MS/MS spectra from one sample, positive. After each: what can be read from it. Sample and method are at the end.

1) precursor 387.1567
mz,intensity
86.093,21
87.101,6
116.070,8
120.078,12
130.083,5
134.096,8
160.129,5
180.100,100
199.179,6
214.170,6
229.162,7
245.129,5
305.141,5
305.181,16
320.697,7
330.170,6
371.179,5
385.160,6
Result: Small ions: 134.096 C9H12N+, 116.070 C5H10NO2+. Eluted at 204 s.

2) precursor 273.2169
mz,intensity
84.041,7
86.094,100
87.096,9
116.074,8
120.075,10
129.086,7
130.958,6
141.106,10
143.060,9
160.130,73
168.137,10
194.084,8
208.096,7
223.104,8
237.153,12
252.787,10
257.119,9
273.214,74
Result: Composition C14H29N2O3+; not identified further. A better scan would help confirm this. Much of the strong signal is not assigned to this ion. Eluted at 212 s.

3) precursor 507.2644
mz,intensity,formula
86.093,24,
120.078,44,
129.100,8,
153.100,21,C8H13N2O+
159.091,8,C10H11N2+
171.146,13,
199.146,13,
201.107,30,
229.100,30,
233.165,7,
235.104,7,
251.124,11,C12H17N3O3+•
279.171,17,
359.193,8,C20H27N2O4+
376.175,10,C15H28N4O5S+•
416.207,8,C18H32N4O5S+•
505.251,8,
507.264,100,C25H39N4O5S+ precursor
Result: Ion formula probably C25H39N4O5S+. A better scan would help confirm this. Eluted at 213 s.

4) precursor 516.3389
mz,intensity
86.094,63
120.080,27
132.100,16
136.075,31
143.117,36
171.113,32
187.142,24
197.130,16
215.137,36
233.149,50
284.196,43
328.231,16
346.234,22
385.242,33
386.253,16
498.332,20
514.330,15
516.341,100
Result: Small ions: 120.080 C8H10N+. Eluted at 217 s.

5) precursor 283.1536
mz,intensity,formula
86.093,4,
127.035,4,
163.079,8,
165.088,8,
175.079,7,
175.108,5,
177.092,20,
178.097,14,C11H14O2+•
178.125,4,
189.124,13,
193.084,4,
219.138,100,C14H19O2+ (loss of CH2O2 + H2O)
219.209,5,
220.141,17,
235.135,6,
239.177,4,
247.243,4,
265.136,5,
Result: Composition C15H23O5+; not identified further. A better scan would help confirm this. Eluted at 199 s.

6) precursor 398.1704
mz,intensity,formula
86.095,24,C5H12N+
116.074,9,
117.067,5,
120.076,9,C3H10N3O2+
130.062,9,
158.059,13,C10H8NO+
213.125,28,
227.117,100,C14H15N2O+
228.121,11,
229.148,14,
255.112,31,C15H15N2O2+
256.111,7,C19H14N+
283.108,21,C16H15N2O3+
326.713,7,
395.477,6,
395.909,5,
396.183,5,
398.169,86,C21H24N3O5+ precursor
Result: Ion C21H24N3O5+, likely [M+H]+ of C21H23N3O5; structure open. Eluted at 215 s.
Structure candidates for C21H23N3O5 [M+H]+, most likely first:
O=C(Cc1c[nH]c2ccccc12)C(=O)N1CCCC1C(=O)N1CCCC1C(=O)O (in silico) (21%)
other (79%)

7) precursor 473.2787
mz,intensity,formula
86.094,100,
120.079,41,
127.084,17,
129.099,19,
143.117,15,C7H15N2O+
155.080,20,C7H11N2O2+
173.126,12,
175.120,14,
199.181,68,
201.124,20,C12H15N3+•
215.140,28,C13H17N3+•
227.175,55,C12H23N2O2+
229.119,26,C13H15N3O+•
229.154,37,C11H21N2O3+
284.123,41,C12H18N3O5+
364.219,22,C19H30N3O4+
397.207,16,
473.276,35,C22H41N4O5S+ precursor
Result: Ion formula probably C22H41N4O5S+. The call may need more than this one scan. Eluted at 194 s.

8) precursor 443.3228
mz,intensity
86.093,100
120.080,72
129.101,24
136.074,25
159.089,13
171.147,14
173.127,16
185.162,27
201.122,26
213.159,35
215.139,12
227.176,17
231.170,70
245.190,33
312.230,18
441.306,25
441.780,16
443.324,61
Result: Small ions: 120.080 C8H10N+. Eluted at 199 s.

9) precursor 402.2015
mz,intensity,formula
84.077,10,
86.093,53,
112.073,19,
116.067,24,
120.078,28,
127.083,8,
129.101,8,C6H13N2O+
140.069,100,C7H10NO2+
173.126,9,
207.113,8,
219.152,10,
229.148,20,
259.146,16,C20H19+
260.150,9,
267.100,12,C17H15O3+
287.140,64,C19H17N3+•
400.256,9,
402.202,18,C21H28N3O5+ precursor
Result: Ion C21H28N3O5+, likely [M+H]+ of C21H27N3O5; structure open. Eluted at 203 s.
Structure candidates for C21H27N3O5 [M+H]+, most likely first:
CC(=O)N1CCCC1C(=O)NC(Cc1ccccc1)C(=O)N1CCCC1C(=O)O (in silico) (11%)
other (89%)

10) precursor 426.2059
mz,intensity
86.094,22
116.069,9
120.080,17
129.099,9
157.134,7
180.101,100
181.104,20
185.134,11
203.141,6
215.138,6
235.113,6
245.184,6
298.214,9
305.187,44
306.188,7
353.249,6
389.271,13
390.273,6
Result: Small ions: 120.080 C8H10N+, 116.069 C5H10NO2+. Eluted at 208 s.

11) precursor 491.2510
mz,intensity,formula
84.079,8,
86.093,19,
110.070,9,C5H8N3+
120.079,32,C8H10N+
129.099,9,
136.073,21,
177.102,9,C10H13N2O+
201.123,9,C9H17N2O3+
205.096,8,C11H13N2O2+
215.138,8,C10H19N2O3+
229.154,100,C11H21N2O3+
230.155,11,
235.109,16,C15H13N3+•
263.137,11,C14H19N2O3+
360.155,11,
473.235,9,C24H33N4O6+ (loss of H2O)
489.272,10,
491.258,34,
Result: Ion C24H35N4O7+, likely [M+H]+ of C24H34N4O7; structure open. A better scan would help confirm this. Eluted at 195 s.

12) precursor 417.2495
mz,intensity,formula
86.094,47,
110.070,8,
120.079,15,C8H10N+
130.063,18,
132.080,10,C9H10N+
155.082,9,
159.090,50,
170.058,20,C11H8NO+
186.129,10,
187.089,11,
241.134,16,C15H17N2O+
245.186,8,C12H25N2O3+
258.160,59,
286.153,100,C16H20N3O2+
287.157,8,
400.225,16,
415.239,18,
417.249,98,C22H33N4O4+ precursor
Result: Composition C22H33N4O4+; not identified further. A better scan would help confirm this. Eluted at 209 s.
Structure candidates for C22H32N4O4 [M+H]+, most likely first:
CCC(C)C(NC(=O)C(Cc1c[nH]c2ccccc12)NC(=O)C(N)C(C)C)C(=O)O (11%)
CC(C)CC(NC(=O)C(NC(=O)C(N)Cc1c[nH]c2ccccc12)C(C)C)C(=O)O (11%)
CCC(C)C(NC(=O)C(NC(=O)C(N)Cc1c[nH]c2ccccc12)C(C)C)C(=O)O (4%)
other (74%)

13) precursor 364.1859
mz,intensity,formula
86.093,13,
110.057,7,
114.052,5,
120.079,8,
178.087,3,
183.075,18,C8H11N2O3+
193.128,4,
212.132,4,
221.131,18,C17H17+
223.143,12,C12H19N2O2+
239.139,7,C12H19N2O3+
249.122,6,C13H17N2O3+
292.198,3,
293.207,7,
320.196,9,C17H26N3O3+ (loss of CO2)
336.190,62,C17H26N3O4+ (loss of CO)
337.198,17,
364.186,100,C18H26N3O5+ precursor
Result: Ion formula probably C18H26N3O5+. A better scan would help confirm this. Eluted at 214 s.

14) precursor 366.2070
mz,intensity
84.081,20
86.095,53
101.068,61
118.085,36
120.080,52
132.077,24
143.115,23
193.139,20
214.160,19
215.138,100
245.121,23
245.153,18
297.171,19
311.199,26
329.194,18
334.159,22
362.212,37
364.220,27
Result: Small ions: 120.080 C8H10N+, 118.085 C5H12NO2+, 86.095 C5H12N+. Eluted at 220 s.

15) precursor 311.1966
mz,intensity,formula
83.082,2,
86.092,3,
119.090,2,
120.075,2,
157.122,2,
168.137,28,C10H18NO+
169.140,7,
196.132,100,C11H18NO2+
197.137,15,
213.119,2,
224.113,2,
247.242,3,
265.250,2,
275.204,2,
291.195,3,
293.207,4,
302.123,2,
311.194,11,C16H27N2O4+ precursor
Result: Ion C16H27N2O4+, likely [M+H]+ of C16H26N2O4; structure open. A better scan would help confirm this. Eluted at 217 s.

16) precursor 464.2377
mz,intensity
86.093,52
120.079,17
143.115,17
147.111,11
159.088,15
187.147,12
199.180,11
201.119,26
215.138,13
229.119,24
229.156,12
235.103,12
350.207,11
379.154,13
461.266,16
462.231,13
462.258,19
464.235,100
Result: Unknown. Eluted at 204 s.

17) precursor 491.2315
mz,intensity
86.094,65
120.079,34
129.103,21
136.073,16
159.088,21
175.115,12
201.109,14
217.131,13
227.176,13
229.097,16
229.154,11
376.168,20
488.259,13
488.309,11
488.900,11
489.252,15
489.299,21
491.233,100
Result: Ion formula probably C24H35N4O5S+. A better scan would help confirm this. Eluted at 204 s.

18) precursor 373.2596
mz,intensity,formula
86.094,34,
110.068,7,
115.053,7,C9H7+
120.075,10,
144.079,100,C10H10N+
161.107,28,C10H13N2+
172.081,7,
185.158,11,
196.130,16,C9H16N4O+•
213.159,30,C11H21N2O2+
215.120,8,
243.108,10,
265.171,8,
274.195,21,
285.136,7,
298.134,7,
366.871,7,
373.258,85,C21H33N4O2+ precursor
Result: Ion C21H33N4O2+, likely [M+H]+ of C21H32N4O2; structure open. A better scan would help confirm this. Eluted at 220 s.

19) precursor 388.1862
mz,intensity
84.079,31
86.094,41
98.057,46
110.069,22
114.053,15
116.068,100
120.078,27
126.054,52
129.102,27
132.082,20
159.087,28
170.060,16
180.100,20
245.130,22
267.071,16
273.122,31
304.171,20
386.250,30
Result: Ion C20H26N3O5+, likely [M+H]+ of C20H25N3O5; structure open. Eluted at 195 s.

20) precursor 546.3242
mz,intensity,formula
86.094,63,
120.078,37,
136.074,19,C6H8N4+•
141.104,14,
143.115,20,
147.112,16,C6H15N2O2+
173.126,27,
191.119,14,
201.121,14,
229.154,100,C11H21N2O3+
243.143,15,C10H19N4O3+
413.240,14,C24H33N2O4+
515.610,15,
526.496,14,
538.290,15,
544.326,32,
544.809,21,
546.326,32,C28H44N5O6+ precursor
Result: Ion formula probably C28H44N5O6+. A better scan would help confirm this. Eluted at 209 s.

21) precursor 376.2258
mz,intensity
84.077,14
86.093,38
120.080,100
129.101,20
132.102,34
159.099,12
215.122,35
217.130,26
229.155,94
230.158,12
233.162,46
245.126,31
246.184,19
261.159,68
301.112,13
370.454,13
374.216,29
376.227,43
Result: Small ions: 132.102 C6H14NO2+, 120.080 C8H10N+. Eluted at 216 s.

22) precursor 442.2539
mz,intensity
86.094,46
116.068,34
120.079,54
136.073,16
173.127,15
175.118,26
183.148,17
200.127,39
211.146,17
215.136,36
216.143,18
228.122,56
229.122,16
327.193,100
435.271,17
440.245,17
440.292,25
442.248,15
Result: Composition C21H36N3O7+; not identified further. A better scan would help confirm this. Eluted at 204 s.

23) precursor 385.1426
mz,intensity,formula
84.075,8,
86.093,43,
88.035,9,
116.072,17,
120.079,15,C8H10N+
124.076,13,
180.101,100,C10H14NO2+
181.100,9,
213.124,9,
230.155,11,
303.168,57,C17H23N2O3+ (loss of H2O3S)
304.169,15,
304.680,8,
305.184,9,C17H25N2O3+ (loss of SO3)
335.172,8,
357.187,8,
383.152,10,
383.225,9,
Result: Ion formula probably C17H25N2O6S+. Eluted at 200 s.

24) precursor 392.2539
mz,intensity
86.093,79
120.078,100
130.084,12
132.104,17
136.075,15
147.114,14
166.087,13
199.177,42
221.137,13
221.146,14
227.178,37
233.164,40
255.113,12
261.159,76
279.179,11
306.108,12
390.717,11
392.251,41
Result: Ion C21H34N3O4+, likely [M+H]+ of C21H33N3O4; structure open. Eluted at 214 s.

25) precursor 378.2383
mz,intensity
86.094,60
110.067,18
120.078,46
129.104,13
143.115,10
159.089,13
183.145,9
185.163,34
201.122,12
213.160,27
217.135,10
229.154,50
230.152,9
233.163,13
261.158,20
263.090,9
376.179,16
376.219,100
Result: Ion C20H32N3O4+, likely [M+H]+ of C20H31N3O4; structure open. Eluted at 190 s.

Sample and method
Source: Mus musculus
Mass spectrometer: maXis
Genotype: Iga knockout
Treatment: high-fat diet
Extract: ethanol-water (9:1)
Material: feces
Strain: C57Bl/6
Time: 11 months
Method: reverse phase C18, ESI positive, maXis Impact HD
Antibiotics: none
Health: NASH, HCC, no IgA
Dataset: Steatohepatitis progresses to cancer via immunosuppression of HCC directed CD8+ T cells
